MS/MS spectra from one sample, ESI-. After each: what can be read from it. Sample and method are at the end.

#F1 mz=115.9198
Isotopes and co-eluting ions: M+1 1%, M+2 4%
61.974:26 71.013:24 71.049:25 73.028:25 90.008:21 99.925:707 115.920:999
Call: Likely inorganic or metal-containing ion. Observed at 9.7 min. CE 30.

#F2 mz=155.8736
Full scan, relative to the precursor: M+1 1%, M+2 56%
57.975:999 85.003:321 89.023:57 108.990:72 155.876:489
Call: Likely inorganic or metal-containing ion. A better scan would help confirm this. Observed at 9.7 min. CE 30.

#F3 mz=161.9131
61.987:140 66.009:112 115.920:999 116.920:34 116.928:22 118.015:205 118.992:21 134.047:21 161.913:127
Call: Likely inorganic or metal-containing ion. Observed at 9.7 min. CE 30.

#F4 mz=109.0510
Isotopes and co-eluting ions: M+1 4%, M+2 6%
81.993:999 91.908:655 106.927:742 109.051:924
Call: Best ion formula, uncertain: C3H9O4-. A better scan would help confirm this. Much of the strong signal is not assigned to this ion. Observed at 9.7 min. CE 30.

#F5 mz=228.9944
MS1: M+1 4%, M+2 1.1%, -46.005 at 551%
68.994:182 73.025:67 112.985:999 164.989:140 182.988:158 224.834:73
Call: Best ion formula, uncertain: C4H3F6O4-. This ion alone may not settle the call. Observed at 9.7 min. CE 30.

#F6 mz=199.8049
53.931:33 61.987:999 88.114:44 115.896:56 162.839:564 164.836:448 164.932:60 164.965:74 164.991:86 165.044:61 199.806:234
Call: Likely inorganic or metal-containing ion. The spectrum may be mixed. Observed at 9.7 min. CE 30.

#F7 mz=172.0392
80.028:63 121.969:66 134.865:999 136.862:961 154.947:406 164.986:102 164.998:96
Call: Likely inorganic or metal-containing ion. The spectrum may be mixed. Observed at 9.7 min. CE 30.

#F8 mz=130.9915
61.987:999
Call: Likely inorganic or metal-containing ion. A better scan would help confirm this. Observed at 9.7 min. CE 30.

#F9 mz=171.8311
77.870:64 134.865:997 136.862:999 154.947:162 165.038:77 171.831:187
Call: Likely inorganic or metal-containing ion. A better scan would help confirm this. The spectrum may be mixed. Observed at 9.8 min. CE 30.

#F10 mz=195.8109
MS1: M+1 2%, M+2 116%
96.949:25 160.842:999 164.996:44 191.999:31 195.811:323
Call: Likely inorganic or metal-containing ion. Observed at 9.8 min. CE 30.

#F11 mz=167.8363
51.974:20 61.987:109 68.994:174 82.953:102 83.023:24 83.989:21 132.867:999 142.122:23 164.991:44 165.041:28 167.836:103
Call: Likely inorganic or metal-containing ion. Observed at 9.8 min. CE 30.

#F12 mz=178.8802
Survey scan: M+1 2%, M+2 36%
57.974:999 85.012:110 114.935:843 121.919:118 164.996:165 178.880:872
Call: Likely inorganic or metal-containing ion. A better scan would help confirm this. Observed at 9.8 min. CE 30.

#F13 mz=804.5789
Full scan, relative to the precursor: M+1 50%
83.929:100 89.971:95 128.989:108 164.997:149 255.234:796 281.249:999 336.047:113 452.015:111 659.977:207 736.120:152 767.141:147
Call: Likely the lipid PC 34:1 (C42H82NO8P, [M+HCOO]-). A better scan would help confirm this. Observed at 9.8 min. CE 30.

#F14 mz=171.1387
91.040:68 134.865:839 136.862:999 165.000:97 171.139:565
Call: Best ion formula, uncertain: C10H19O2-. Much of the strong signal is not assigned to this ion. The spectrum may be mixed. Observed at 9.8 min. CE 30.

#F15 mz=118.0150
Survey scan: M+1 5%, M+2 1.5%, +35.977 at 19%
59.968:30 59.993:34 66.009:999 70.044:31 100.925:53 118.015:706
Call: Best ion formula, uncertain: C3H4NO4-. A better scan would help confirm this. Observed at 9.8 min. CE 30.

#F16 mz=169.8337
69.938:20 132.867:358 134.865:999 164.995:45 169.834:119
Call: Likely inorganic or metal-containing ion. Observed at 9.8 min. CE 30.

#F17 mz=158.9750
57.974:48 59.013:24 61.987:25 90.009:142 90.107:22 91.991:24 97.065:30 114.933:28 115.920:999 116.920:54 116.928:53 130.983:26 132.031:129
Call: Likely inorganic or metal-containing ion. The spectrum may be mixed. Observed at 9.8 min. CE 30.

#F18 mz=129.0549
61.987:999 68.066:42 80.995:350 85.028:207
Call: Best ion formula, uncertain: C6H9O3-. A better scan would help confirm this. Much of the strong signal is not assigned to this ion. The spectrum may be mixed. Observed at 9.8 min. CE 30.

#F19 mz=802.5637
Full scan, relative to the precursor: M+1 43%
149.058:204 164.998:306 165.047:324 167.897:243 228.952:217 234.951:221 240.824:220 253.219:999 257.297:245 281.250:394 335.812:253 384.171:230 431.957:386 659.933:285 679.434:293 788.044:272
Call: Best ion formula, uncertain: C43H81NO10P-. A better scan would help confirm this. Observed at 9.8 min. CE 30.

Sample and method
Source: Homo sapiens
Mass spectrometer: Thermo Q Exactive Orbitrap
Preparation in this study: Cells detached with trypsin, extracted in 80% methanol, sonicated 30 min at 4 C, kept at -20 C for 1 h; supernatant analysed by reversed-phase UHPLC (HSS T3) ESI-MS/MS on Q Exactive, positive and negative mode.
Material: cultured cells
Time: 24 h
Method: negative mode, reversed phase
Strain: T24 bladder cancer cell line
Sample metadata: sample source: T24 cells
Title: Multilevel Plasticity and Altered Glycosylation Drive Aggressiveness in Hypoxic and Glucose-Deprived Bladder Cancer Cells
